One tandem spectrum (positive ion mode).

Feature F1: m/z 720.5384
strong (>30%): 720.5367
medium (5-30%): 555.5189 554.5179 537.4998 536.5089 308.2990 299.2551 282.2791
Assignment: Ion formula C40H75NNaO8+; adduct and structure open. Another ion of the same compound would help confirm this. Elutes at 706 s.

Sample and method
Organism or sample type: Homo sapiens
Mass spectrometer: maXis
Study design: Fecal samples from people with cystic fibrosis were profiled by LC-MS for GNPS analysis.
Clinical group: cystic fibrosis
Material: feces
Data set: CF Fecal study
